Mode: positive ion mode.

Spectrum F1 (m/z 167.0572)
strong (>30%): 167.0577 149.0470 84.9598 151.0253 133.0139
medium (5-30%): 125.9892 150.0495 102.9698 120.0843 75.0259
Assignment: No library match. No formula scored well. Neutral losses: H2O to 149.0470. Retention 0.6 min.

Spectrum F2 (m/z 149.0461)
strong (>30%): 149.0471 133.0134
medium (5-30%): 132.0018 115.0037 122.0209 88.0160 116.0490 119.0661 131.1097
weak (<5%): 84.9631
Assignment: Ion formula C6H13S2+; adduct and structure open. A better scan would help confirm this. Retention 0.6 min.
Possible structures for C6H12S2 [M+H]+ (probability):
  12% Allyl propyl disulfide, C=CCSSCCC
  4% 2,2-dimethyl-1,3-dithiane, CC1(C)SCCCS1
  3% 2,2,4,4-tetramethyl-1,3-dithietane, CC1(C)SC(C)(C)S1
  81% other
Fragment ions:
  133.0134 C5H9S2+ (loss of CH4)
  149.0471 precursor

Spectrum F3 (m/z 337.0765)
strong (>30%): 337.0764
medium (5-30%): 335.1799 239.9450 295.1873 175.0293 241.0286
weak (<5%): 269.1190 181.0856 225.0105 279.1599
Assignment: Ion formula probably C11H14N4NaO7+. This ion alone may not settle the call. Retention 0.6 min.

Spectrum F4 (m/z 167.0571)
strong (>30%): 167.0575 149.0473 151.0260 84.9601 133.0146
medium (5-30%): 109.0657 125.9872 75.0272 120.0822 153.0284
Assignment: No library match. No formula scored well. Neutral losses: H2O to 149.0473. Small ions: 109.0657 C7H9O+. Retention 0.6 min.

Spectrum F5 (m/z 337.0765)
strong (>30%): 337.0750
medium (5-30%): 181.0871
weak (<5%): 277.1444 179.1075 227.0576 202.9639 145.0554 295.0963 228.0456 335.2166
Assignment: Ion formula probably C11H14N4NaO7+. This ion alone may not settle the call. Retention 0.6 min.

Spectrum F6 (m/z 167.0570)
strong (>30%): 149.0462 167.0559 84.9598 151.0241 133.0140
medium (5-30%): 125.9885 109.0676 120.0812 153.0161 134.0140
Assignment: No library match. No formula scored well. Neutral losses: H2O to 149.0462. Retention 0.6 min.

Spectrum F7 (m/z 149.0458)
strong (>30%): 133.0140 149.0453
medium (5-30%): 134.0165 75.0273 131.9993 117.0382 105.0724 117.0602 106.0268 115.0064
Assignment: Ion formula C6H13S2+; adduct and structure open. A better scan would help confirm this. Retention 0.6 min.
Possible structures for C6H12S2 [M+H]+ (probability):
  12% Allyl propyl disulfide, C=CCSSCCC
  3% 2,2,4,4-tetramethyl-1,3-dithietane, CC1(C)SC(C)(C)S1
  3% 1-Propenyl propyl disulfide, CC=CSSCCC
  82% other
Fragment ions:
  75.0273 C3H7S+ (loss of C3H6S)
  133.0140 C5H9S2+ (loss of CH4)
  149.0453 precursor

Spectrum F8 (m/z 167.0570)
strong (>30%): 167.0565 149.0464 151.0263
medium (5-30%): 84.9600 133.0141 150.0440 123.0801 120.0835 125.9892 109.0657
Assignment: Ion formula probably C6H7N4O2+. The call may need more than this one scan. Retention 0.7 min.
Possible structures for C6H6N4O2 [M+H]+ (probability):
  16% 7-methylxanthine, Cn1cnc2nc(O)nc(O)c21
  9% 3-Methylxanthine, Cn1c(=O)[nH]c(=O)c2[nH]cnc21
  5% 8-Methylxanthine, Cc1nc2[nH]c(=O)[nH]c(=O)c2[nH]1
  3% 9-Methylxanthine, Cn1cnc2c(=O)[nH]c(=O)[nH]c21
  67% other
Fragment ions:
  149.0464 C6H5N4O+ (loss of H2O)
  151.0263 C5H3N4O2+ (loss of CH4)
  167.0565 precursor

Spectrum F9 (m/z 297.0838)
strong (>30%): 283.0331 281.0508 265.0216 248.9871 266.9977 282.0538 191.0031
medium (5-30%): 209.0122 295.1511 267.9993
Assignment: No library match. No formula scored well. Retention 0.7 min.

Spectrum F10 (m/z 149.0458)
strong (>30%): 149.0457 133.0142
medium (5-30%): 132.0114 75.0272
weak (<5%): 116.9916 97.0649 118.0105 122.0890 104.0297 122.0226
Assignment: Ion formula probably C6H13S2+. Retention 0.7 min.
Fragment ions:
  75.0272 C3H7S+ (loss of C3H6S)
  133.0142 C5H9S2+ (loss of CH4)
  149.0457 precursor

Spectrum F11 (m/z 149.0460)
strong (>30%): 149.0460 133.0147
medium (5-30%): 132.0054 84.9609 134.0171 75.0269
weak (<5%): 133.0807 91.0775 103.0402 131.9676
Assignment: Ion formula C6H13S2+; adduct and structure open. A better scan would help confirm this. Retention 0.7 min.
Possible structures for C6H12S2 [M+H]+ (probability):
  12% Allyl propyl disulfide, C=CCSSCCC
  3% 2,2,4,4-tetramethyl-1,3-dithietane, CC1(C)SC(C)(C)S1
  3% 1-Propenyl propyl disulfide, CC=CSSCCC
  82% other
Fragment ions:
  75.0269 C3H7S+ (loss of C3H6S)
  133.0147 C5H9S2+ (loss of CH4)
  149.0460 precursor

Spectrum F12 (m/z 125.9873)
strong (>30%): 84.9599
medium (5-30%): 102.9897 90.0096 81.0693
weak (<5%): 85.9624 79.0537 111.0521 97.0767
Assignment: Likely inorganic or metal-containing ion. A better scan would help confirm this. Retention 0.7 min.

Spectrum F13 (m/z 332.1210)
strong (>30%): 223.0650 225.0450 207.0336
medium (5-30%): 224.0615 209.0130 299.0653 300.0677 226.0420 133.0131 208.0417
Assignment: Likely siloxane background ion. Retention 0.7 min.

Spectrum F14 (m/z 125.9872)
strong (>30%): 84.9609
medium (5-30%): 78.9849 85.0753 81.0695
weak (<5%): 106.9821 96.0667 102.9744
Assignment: Likely inorganic or metal-containing ion. A better scan would help confirm this. Retention 0.7 min.

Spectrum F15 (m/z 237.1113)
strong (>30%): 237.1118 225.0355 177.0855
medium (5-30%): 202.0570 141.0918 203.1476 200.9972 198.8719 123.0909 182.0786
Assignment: Ion formula probably C13H17O4+. The call may need more than this one scan. Much of the strong signal is not assigned to this ion. Retention 0.7 min.

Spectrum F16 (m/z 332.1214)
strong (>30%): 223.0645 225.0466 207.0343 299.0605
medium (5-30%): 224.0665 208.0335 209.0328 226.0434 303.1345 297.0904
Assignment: Likely siloxane background ion. Retention 0.7 min.

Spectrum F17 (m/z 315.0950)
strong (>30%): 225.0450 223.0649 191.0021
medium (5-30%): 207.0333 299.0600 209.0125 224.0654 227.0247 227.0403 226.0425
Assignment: Likely siloxane background ion. Retention 0.8 min.

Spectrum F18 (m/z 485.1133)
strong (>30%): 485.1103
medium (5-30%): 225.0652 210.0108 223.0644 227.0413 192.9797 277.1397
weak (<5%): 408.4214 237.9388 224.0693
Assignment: Ion formula probably C23H21F3N2NaO3S+. This ion alone may not settle the call. Retention 0.8 min.

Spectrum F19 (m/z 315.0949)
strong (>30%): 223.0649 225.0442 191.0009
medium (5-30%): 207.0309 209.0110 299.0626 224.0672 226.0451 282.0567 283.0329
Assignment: Likely siloxane background ion. Retention 0.8 min.

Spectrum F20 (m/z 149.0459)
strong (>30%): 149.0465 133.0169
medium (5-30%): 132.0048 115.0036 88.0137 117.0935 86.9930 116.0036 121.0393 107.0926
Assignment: Ion formula C6H13S2+; adduct and structure open. A better scan would help confirm this. Retention 0.8 min.

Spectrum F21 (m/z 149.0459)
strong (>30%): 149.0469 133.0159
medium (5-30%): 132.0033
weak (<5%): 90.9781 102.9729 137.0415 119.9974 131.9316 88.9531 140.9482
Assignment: Ion formula C6H13S2+; adduct and structure open. A better scan would help confirm this. Retention 0.8 min.

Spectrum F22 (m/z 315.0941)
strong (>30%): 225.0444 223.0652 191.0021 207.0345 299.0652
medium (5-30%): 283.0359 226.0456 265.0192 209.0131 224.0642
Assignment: Likely siloxane background ion. Retention 0.8 min.

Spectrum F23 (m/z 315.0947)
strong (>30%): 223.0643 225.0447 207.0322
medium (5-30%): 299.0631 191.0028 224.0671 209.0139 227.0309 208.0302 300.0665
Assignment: Likely siloxane background ion. Retention 0.8 min.

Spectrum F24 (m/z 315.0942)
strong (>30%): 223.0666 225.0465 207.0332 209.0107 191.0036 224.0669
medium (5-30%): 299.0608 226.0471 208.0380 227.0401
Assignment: Likely siloxane background ion. A better scan would help confirm this. Retention 0.8 min.

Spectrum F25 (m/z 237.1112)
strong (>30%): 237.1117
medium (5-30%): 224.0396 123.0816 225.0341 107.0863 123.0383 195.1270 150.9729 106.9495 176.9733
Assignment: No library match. No formula scored well. Small ions: 123.0816 C8H11O+, 107.0863 C8H11+. Retention 0.8 min.

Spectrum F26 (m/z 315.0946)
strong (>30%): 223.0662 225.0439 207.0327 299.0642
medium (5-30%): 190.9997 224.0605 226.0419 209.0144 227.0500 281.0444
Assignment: Likely siloxane background ion. Retention 0.9 min.

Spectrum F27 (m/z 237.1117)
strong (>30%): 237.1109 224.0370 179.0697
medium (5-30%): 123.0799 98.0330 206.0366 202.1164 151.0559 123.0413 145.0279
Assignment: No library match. No formula scored well. Retention 0.9 min.

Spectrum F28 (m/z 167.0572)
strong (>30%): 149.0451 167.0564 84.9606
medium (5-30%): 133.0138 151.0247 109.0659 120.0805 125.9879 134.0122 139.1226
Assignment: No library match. No formula scored well. Small ions: 109.0659 C7H9O+. Retention 0.9 min.

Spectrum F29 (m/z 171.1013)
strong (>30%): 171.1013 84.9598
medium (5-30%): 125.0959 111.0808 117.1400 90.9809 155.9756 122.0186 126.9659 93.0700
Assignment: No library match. No formula scored well. Neutral losses: CH2O2 to 125.0959, C2H4O2 to 111.0808. Small ions: 93.0700 C7H9+. Retention 0.9 min.

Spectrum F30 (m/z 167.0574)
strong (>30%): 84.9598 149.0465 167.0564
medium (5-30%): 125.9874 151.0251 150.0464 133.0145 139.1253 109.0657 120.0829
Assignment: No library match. No formula scored well. Neutral losses: H2O to 149.0465. Small ions: 109.0657 C7H9O+. Retention 0.9 min.

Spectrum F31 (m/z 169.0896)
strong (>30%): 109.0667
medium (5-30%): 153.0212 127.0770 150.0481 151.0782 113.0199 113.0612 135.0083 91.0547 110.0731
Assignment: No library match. No formula scored well. Neutral losses: H2O to 151.0782. Retention 0.9 min.

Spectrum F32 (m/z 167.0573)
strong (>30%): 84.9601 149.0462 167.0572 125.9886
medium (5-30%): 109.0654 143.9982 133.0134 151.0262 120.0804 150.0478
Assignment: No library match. No formula scored well. Neutral losses: H2O to 149.0462. Small ions: 109.0654 C7H9O+. Retention 1.0 min.

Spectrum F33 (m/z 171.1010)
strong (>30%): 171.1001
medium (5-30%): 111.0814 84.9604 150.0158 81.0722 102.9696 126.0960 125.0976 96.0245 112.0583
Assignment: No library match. No formula scored well. Small ions: 111.0814 C7H11O+. Retention 1.0 min.

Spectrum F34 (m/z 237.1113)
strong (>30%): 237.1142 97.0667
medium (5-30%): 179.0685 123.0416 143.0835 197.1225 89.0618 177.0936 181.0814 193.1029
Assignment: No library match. No formula scored well. Retention 1.0 min.

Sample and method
Instrument: maXis
Run type: blank
Method: maXis
Study: UCSF E lenta cultures of 30 isolates
Keywords: culture
